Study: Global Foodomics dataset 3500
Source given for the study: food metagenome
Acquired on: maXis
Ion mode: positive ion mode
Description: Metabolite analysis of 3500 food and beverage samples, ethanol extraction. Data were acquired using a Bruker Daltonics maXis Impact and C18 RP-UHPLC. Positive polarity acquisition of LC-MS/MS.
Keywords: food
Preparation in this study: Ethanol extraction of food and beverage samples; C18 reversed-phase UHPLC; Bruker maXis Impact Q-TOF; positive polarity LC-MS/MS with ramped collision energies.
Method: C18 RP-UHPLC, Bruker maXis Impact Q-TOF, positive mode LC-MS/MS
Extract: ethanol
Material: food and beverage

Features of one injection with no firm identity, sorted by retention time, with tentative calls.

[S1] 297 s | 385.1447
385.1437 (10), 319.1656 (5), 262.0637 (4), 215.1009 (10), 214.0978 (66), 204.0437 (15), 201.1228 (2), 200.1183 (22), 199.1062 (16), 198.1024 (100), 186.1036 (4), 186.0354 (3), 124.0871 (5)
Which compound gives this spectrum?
Likely formula C18H20N6O2S ([M+H]+, ion C18H21N6O2S+).

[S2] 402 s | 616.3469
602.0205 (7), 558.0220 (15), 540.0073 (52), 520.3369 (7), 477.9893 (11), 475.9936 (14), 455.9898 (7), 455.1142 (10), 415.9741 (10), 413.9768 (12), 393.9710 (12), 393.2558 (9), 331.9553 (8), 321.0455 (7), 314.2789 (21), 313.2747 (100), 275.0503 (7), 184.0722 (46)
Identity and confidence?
Tentative composition C27H55NO12P+.

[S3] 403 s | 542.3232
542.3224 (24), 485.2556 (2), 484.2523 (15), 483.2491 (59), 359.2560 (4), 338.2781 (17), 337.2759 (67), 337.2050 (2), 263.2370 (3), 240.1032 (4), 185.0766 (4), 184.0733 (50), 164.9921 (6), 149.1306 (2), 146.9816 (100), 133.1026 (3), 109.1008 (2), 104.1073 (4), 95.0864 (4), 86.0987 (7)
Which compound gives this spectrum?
Likely formula C26H50NO7P ([M+Na]+, ion C26H50NNaO7P+). Likely class: Glycerophospholipids. (p = 0.99).
Peak assignments: 542.3224 C26H50NNaO7P+ (precursor); 483.2491 C23H41NaO7P+; 337.2759 C21H37O3+; 240.1032 C15H14NO2+; 164.9921 C2H7NaO5P+; 146.9816 C2H5NaO4P+; 104.1073 C5H14NO+; 95.0864 C7H11+
